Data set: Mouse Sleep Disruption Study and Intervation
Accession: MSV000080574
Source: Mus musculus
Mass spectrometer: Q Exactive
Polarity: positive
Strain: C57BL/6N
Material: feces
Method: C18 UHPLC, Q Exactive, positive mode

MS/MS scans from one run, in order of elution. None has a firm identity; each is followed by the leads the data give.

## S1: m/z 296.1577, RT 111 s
60.0448|15 "C2H6NO+"
69.0700|13 "C5H9+"
70.0655|86 "C4H8N+"
72.0811|72 "C4H10N+"
84.0444|14 "C4H6NO+"
84.0809|89 "C5H10N+"
84.9598|12
86.0966|177 "C5H12N+"
96.0441|18 "C5H6NO+"
99.0444|64 "C5H7O2+ (loss of C7H16N3NaO2)"
102.0547|14 "C4H8NO2+ (loss of C8H15N2NaO2)"
107.0491|15 "C7H7O+ (loss of C5H16N3NaO3)"
110.0713|15 "C5H8N3+ (loss of C7H15NaO4)"
113.0595|11 "C6H9O2+ (loss of C6H14N3NaO2)"
116.0702|19 "C5H10NO2+ (loss of C7H13N2NaO2)"
117.0550|28 "C5H9O3+ (loss of C7H14N3NaO)"
120.0806|91 "C8H10N+ (loss of C4H13N2NaO4)"
129.1021|76 "C6H13N2O+ (loss of C6H10NNaO3)"
130.0863|15 "C6H12NO2+ (loss of C6H11N2NaO2)"
136.0754|17 "C8H10NO+ (loss of C4H13N2NaO3)"
158.9272|13
162.1022|45 "C9H12N3+ (loss of C3H11NaO4)"
184.0572|45 "C6H11NNaO4+ (loss of C6H12N2)"
232.9280|128
250.9375|42
278.1049|12
278.1371|16
296.1578|1000 "precursor"
Ion formula probably C12H23N3NaO4+. Another ion of the same compound would help confirm this. Confidence 0.55.

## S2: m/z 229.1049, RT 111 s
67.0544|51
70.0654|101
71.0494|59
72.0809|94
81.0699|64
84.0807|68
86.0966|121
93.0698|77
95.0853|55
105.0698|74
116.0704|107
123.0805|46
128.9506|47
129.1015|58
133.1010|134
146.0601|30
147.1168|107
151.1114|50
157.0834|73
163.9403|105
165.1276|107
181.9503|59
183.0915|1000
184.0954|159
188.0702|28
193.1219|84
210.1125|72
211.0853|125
Small ions: 105.0698 C8H9+, 95.0853 C7H11+, 93.0698 C7H9+, 86.0966 C5H12N+, 84.0807 C5H10N+, 72.0809 C4H10N+, 71.0494 C4H7O+, 70.0654 C4H8N+, 67.0544 C5H7+.

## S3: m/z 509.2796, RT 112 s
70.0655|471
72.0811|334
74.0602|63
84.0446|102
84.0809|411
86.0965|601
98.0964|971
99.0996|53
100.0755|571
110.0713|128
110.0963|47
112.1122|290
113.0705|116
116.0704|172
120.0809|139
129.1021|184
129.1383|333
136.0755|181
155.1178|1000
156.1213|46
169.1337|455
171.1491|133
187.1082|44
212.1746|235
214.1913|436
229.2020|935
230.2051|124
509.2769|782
Small ions: 169.1337 C9H17N2O+, 129.1383 C7H17N2+, 120.0809 C8H10N+, 116.0704 C5H10NO2+, 113.0705 C5H9N2O+, 112.1122 C7H14N+, 98.0964 C6H12N+, 86.0965 C5H12N+, 84.0809 C5H10N+, 84.0446 C4H6NO+, 74.0602 C3H8NO+, 72.0811 C4H10N+, 70.0655 C4H8N+. Possible markers: 86.0965 (leucine or isoleucine immonium), 84.0809 (lysine or pipecolate immonium), 70.0655 (proline immonium).

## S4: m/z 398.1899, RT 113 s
60.0448|62 "C2H6NO+"
69.0699|69 "C5H9+"
70.0654|891 "C4H8N+"
71.0858|212 "C5H11+"
72.0811|629 "C4H10N+"
84.0443|215 "C4H6NO+"
84.0808|587 "C5H10N+"
85.1013|63 "C6H13+"
86.0964|1000 "C5H12N+"
88.0392|64 "C3H6NO2+"
101.0596|175 "C5H9O2+"
102.0549|92 "C4H8NO2+"
104.0523|63
110.0707|314 "C5H8N3+"
111.0439|164 "C6H7O2+"
116.0704|393 "C5H10NO2+"
120.0442|187 "C7H6NO+"
120.0806|328 "C8H10N+"
129.0544|151 "C6H9O3+"
129.1023|357 "C6H13N2O+"
130.0862|70 "C6H12NO2+"
136.0754|168 "C8H10NO+"
147.0644|94 "C6H11O4+"
162.0557|62 "C9H8NO2+"
187.1074|68 "C8H15N2O3+"
229.1548|72 "C11H21N2O3+ (loss of C7H7NO4)"
352.1868|300 "C17H26N3O5+ (loss of CH2O2)"
398.1874|499 "precursor"
Ion formula probably C18H28N3O7+. Confidence 0.72.

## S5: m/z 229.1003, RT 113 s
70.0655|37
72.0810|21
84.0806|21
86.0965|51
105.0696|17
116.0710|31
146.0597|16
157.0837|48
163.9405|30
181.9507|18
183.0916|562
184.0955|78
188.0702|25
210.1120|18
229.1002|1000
Small ions: 116.0710 C5H10NO2+, 86.0965 C5H12N+, 70.0655 C4H8N+.

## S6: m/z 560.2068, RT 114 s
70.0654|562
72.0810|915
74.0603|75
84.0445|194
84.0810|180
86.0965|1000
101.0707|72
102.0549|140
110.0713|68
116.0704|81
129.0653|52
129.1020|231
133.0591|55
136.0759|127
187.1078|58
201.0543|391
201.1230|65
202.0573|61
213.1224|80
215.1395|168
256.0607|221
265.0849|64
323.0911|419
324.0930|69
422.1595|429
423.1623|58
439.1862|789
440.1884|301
Small ions: 136.0759 C8H10NO+, 129.0653 C5H9N2O2+, 116.0704 C5H10NO2+, 102.0549 C4H8NO2+, 101.0707 C4H9N2O+, 86.0965 C5H12N+, 84.0810 C5H10N+, 84.0445 C4H6NO+, 74.0603 C3H8NO+, 72.0810 C4H10N+, 70.0654 C4H8N+. Possible markers: 86.0965 (leucine or isoleucine immonium), 84.0810 (lysine or pipecolate immonium), 84.0445 (glutamate or glutamine fragment).

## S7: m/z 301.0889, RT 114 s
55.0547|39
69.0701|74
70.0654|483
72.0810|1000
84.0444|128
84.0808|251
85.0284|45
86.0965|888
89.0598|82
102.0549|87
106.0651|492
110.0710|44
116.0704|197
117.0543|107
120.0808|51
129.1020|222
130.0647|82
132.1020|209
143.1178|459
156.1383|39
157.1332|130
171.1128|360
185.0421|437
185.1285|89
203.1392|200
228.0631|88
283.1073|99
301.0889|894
Small ions: 120.0808 C8H10N+, 117.0543 C5H9O3+, 116.0704 C5H10NO2+, 106.0651 C7H8N+, 102.0549 C4H8NO2+, 89.0598 C4H9O2+, 86.0965 C5H12N+, 84.0808 C5H10N+, 84.0444 C4H6NO+, 72.0810 C4H10N+, 70.0654 C4H8N+, 69.0701 C5H9+. Possible markers: 86.0965 (leucine or isoleucine immonium), 84.0808 (lysine or pipecolate immonium), 70.0654 (proline immonium).

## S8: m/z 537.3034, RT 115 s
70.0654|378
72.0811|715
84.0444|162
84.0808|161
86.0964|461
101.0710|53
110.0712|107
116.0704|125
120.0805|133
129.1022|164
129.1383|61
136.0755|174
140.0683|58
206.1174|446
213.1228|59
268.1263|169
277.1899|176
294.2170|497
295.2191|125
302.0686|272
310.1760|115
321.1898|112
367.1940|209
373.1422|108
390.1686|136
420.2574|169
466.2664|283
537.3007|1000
Small ions: 129.1383 C7H17N2+, 120.0805 C8H10N+, 116.0704 C5H10NO2+, 101.0710 C4H9N2O+, 86.0964 C5H12N+, 84.0808 C5H10N+, 84.0444 C4H6NO+, 72.0811 C4H10N+, 70.0654 C4H8N+. Possible markers: 120.0805 (phenylalanine immonium), 86.0964 (leucine or isoleucine immonium), 84.0808 (lysine or pipecolate immonium).

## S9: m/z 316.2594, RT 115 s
70.0654|239 "C4H8N+"
72.0811|139 "C4H10N+"
84.0445|44 "C4H6NO+"
84.0809|127 "C5H10N+"
86.0965|1000 "C5H12N+"
87.0998|43
98.0964|231 "C6H12N+"
105.0335|47 "C7H5O+"
115.1229|46 "C6H15N2+"
116.0707|75 "C5H10NO2+"
116.1069|991 "C6H14NO+"
117.1102|55
118.0685|48
123.0439|61 "C7H7O2+ (loss of C9H27N3O)"
129.1020|42 "C6H13N2O+ (loss of C10H21NO2)"
133.1334|960 "C6H17N2O+ (loss of C10H17NO2)"
134.1367|55
146.0596|69 "C9H8NO+ (loss of C7H26N2O2)"
149.0598|298 "C9H9O2+ (loss of C7H25N3O)"
156.1382|322 "C9H18NO+ (loss of C7H16N2O2)"
157.0974|42 "C7H13N2O2+ (loss of C9H21NO)"
184.1329|72 "C10H18NO2+ (loss of C6H16N2O)"
185.1647|52 "C10H21N2O+ (loss of C6H13NO2)"
229.1548|41 "C11H21N2O3+ (loss of C5H13N)"
248.0227|143
266.0330|255
298.2475|51 "C16H32N3O2+ (loss of H2O)"
316.2590|701 "precursor"
Ion C16H34N3O3+, likely [M+H]+ of C16H33N3O3; structure open. A better scan would help confirm this. Confidence 0.73.

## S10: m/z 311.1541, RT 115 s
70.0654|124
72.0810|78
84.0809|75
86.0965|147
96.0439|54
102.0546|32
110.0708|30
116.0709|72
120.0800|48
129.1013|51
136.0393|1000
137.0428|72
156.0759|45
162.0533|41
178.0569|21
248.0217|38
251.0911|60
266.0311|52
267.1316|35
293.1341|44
Small ions: 116.0709 C5H10NO2+, 86.0965 C5H12N+, 84.0809 C5H10N+, 72.0810 C4H10N+, 70.0654 C4H8N+.

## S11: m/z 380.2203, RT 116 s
56.0500|36
70.0654|320 "C4H8N+"
72.0810|323 "C4H10N+"
84.0446|111 "C4H6NO+"
84.0810|204 "C5H10N+"
86.0965|1000 "C5H12N+"
87.0553|30
102.0549|35
104.0526|63
110.0710|78 "C5H8N3+"
116.0707|141 "C5H10NO2+"
120.0807|604 "C8H10N+"
121.0838|55
129.1023|118 "C6H13N2O+"
130.0649|28
130.0863|27
136.0753|98 "C8H10NO+"
143.1178|80 "C7H15N2O+"
147.1126|33
173.1282|66 "C8H17N2O2+"
215.1387|28
233.1649|281 "C14H21N2O+ (loss of C5H9NO4)"
234.1233|59 "C12H16N3O2+ (loss of C7H14O3)"
234.1683|31
261.1596|86 "C15H21N2O2+ (loss of C4H9NO3)"
317.1122|67
327.0859|57
345.0951|27
Tentatively Leu-Phe-Thr, CC(C)CC(N)C(=O)NC(Cc1ccccc1)C(=O)NC(C(=O)O)C(C)O or a related isomer (C19H29N3O5, [M+H]+). Confidence 0.52.
Ranked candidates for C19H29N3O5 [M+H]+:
Ile-Phe-Thr, CCC(C)C(N)C(=O)NC(Cc1ccccc1)C(=O)NC(C(=O)O)C(C)O (11%)
Leu-Phe-Thr, CC(C)CC(N)C(=O)NC(Cc1ccccc1)C(=O)NC(C(=O)O)C(C)O (10%)
not listed (79%)

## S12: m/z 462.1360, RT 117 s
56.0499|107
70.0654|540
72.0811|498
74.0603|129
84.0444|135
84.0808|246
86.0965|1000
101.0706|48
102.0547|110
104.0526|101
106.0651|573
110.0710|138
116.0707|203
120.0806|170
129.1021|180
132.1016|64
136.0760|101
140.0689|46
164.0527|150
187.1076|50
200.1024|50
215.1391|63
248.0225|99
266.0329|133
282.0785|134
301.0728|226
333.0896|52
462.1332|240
Small ions: 136.0760 C8H10NO+, 120.0806 C8H10N+, 116.0707 C5H10NO2+, 110.0710 C5H8N3+, 106.0651 C7H8N+, 102.0547 C4H8NO2+, 86.0965 C5H12N+, 84.0808 C5H10N+, 84.0444 C4H6NO+, 74.0603 C3H8NO+, 72.0811 C4H10N+, 70.0654 C4H8N+, 56.0499 C3H6N+. Possible markers: 120.0806 (phenylalanine immonium), 86.0965 (leucine or isoleucine immonium), 84.0808 (lysine or pipecolate immonium). Candidate ion formulas, none certain: C18H28N3O7S2+ 0.15.

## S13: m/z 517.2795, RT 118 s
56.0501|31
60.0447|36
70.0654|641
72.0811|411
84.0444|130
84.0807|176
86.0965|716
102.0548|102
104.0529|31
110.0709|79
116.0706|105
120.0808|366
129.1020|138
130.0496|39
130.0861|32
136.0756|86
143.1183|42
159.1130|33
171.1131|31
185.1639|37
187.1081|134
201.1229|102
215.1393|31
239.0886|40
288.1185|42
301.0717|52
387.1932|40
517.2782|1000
Small ions: 143.1183 C7H15N2O+, 130.0496 C5H8NO3+, 120.0808 C8H10N+, 116.0706 C5H10NO2+, 110.0709 C5H8N3+, 102.0548 C4H8NO2+, 86.0965 C5H12N+, 84.0807 C5H10N+, 84.0444 C4H6NO+, 72.0811 C4H10N+, 70.0654 C4H8N+, 60.0447 C2H6NO+. Possible markers: 120.0808 (phenylalanine immonium), 86.0965 (leucine or isoleucine immonium), 84.0807 (lysine or pipecolate immonium).

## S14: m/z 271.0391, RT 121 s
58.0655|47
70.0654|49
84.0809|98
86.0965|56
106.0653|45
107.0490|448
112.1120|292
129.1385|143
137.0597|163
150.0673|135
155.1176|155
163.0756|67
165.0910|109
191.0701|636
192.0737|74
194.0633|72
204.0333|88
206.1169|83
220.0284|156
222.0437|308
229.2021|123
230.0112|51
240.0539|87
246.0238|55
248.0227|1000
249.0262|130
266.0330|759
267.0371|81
Not annotated.

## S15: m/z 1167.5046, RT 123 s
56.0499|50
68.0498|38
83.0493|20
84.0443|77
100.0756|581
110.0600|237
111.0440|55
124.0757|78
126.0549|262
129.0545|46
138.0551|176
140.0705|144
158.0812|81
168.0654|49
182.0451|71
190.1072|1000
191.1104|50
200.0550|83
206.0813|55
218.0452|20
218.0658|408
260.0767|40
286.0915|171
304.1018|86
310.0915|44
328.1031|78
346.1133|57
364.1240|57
Small ions: 138.0551 C7H8NO2+, 84.0443 C4H6NO+, 56.0499 C3H6N+.

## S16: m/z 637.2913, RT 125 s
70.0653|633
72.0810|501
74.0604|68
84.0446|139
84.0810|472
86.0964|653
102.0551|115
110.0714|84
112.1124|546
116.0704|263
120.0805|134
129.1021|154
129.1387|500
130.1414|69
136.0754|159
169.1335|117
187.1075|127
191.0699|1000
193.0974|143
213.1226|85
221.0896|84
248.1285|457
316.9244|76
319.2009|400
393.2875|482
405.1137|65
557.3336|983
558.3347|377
Mass differences fit SO3 to 557.3336. Small ions: 129.1387 C7H17N2+, 120.0805 C8H10N+, 116.0704 C5H10NO2+, 112.1124 C7H14N+, 102.0551 C4H8NO2+, 86.0964 C5H12N+, 84.0810 C5H10N+, 84.0446 C4H6NO+, 74.0604 C3H8NO+, 72.0810 C4H10N+, 70.0653 C4H8N+. Possible markers: 86.0964 (leucine or isoleucine immonium), 84.0810 (lysine or pipecolate immonium), 70.0653 (proline immonium).

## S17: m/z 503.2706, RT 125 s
70.0655|339 "C4H8N+"
72.0810|375 "C4H10N+"
84.0444|152 "C4H6NO+"
84.0808|139 "C5H10N+"
86.0965|1000 "C5H12N+"
87.0996|70
101.0709|40 "C4H9N2O+"
102.0549|115 "C4H8NO2+"
110.0713|72 "C5H8N3+"
116.0706|168 "C5H10NO2+"
120.0806|82 "C8H10N+"
129.1017|157 "C6H13N2O+"
132.1016|90 "C6H14NO2+"
136.0756|33
140.0676|64
143.1175|76 "C7H15N2O+"
147.0761|80 "C5H11N2O3+"
171.1131|38
173.1287|34
197.1287|115 "C10H17N2O2+"
201.1237|38
215.1399|153 "C10H19N2O3+"
225.1094|129 "C10H15N3O3+•"
243.1332|234 "C11H19N2O4+"
247.1189|38
261.1432|63 "C11H21N2O5+"
275.1128|43
301.0709|69
Ion C22H39N4O9+, likely [M+H]+ of C22H38N4O9; structure open. Confidence 0.72.
Ranked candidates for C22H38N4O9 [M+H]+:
CC(C)CC(N)C(=O)NC(CCC(=O)O)C(=O)NC(CCC(=O)O)C(=O)NC(CC(C)C)C(=O)O (13%)
not listed (87%)

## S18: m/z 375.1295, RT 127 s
57.0340|115 "C3H5O+"
69.0338|107 "C4H5O+"
70.0655|269 "C4H8N+"
72.0810|303 "C4H10N+"
73.0286|249 "C3H5O2+"
84.0444|203 "C4H6NO+"
84.0808|192 "C5H10N+"
85.0283|197 "C4H5O2+"
86.0965|1000 "C5H12N+"
97.0284|373 "C5H5O2+"
99.0916|118 "C5H11N2+"
115.0389|162 "C5H7O3+"
116.0704|179 "C5H10NO2+"
120.0807|526 "C8H10N+"
129.0658|128 "C5H9N2O2+"
129.1021|121 "C6H13N2O+"
132.1020|350
133.0646|102 "C9H9O+"
197.1283|184
215.1392|270
243.0875|896 "C12H11N4O2+ (loss of C5H8O4)"
244.0907|106
285.0978|271 "C14H13N4O3+ (loss of C3H6O3)"
313.1046|158 "C16H15N3O4+•"
330.1334|188 "C16H18N4O4+•"
339.1087|94 "C17H15N4O4+ (loss of 2 H2O)"
357.1195|280 "C17H17N4O5+ (loss of H2O)"
375.1307|762 "precursor"
Ion formula probably C17H19N4O6+. Confidence 0.56.
Ranked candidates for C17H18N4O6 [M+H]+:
Vitamin B2 aldehyde, Cc1cc2nc3c(=O)[nH]c(=O)nc-3n(CC(O)C(O)C(O)C=O)c2cc1C (26%)
Cc1cc2nc3c(=O)[nH]c(=O)nc-3n(CC3OC(O)C(O)C3O)c2cc1C (4%)
not listed (70%)

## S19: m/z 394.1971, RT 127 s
69.0701|30
70.0654|354 "C4H8N+"
72.0811|1000 "C4H10N+"
74.0603|35
84.0446|168 "C4H6NO+"
84.0809|170 "C5H10N+"
86.0965|767 "C5H12N+"
88.0395|29
102.0549|227 "C4H8NO2+"
107.0492|29
110.0712|86 "C5H8N3+"
116.0705|203 "C5H10NO2+"
120.0807|292 "C8H10N+"
129.1023|182 "C6H13N2O+"
129.1387|29
130.0860|31
136.0758|175 "C8H10NO+"
143.1185|38
164.1075|33
166.0862|143 "C9H12NO2+"
183.1128|69 "C9H15N2O2+"
201.1232|552 "C9H17N2O3+ (loss of C10H11NO3)"
229.1181|389 "C10H17N2O4+ (loss of C9H11NO2)"
230.1220|29
231.1128|92 "C13H15N2O2+ (loss of C6H13NO4)"
249.1593|36
277.1176|115 "C14H17N2O4+ (loss of C5H11NO2)"
394.1915|40
Tentatively Val-Glu-Phe, CC(C)C(N)C(=O)NC(CCC(=O)O)C(=O)NC(Cc1ccccc1)C(=O)O or a related isomer (C19H27N3O6, [M+H]+). Likely class: Carboxylic acids and derivatives. Confidence 0.69.
Ranked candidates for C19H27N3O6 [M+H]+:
Val-Glu-Phe, CC(C)C(N)C(=O)NC(CCC(=O)O)C(=O)NC(Cc1ccccc1)C(=O)O (69%)
not listed (31%)
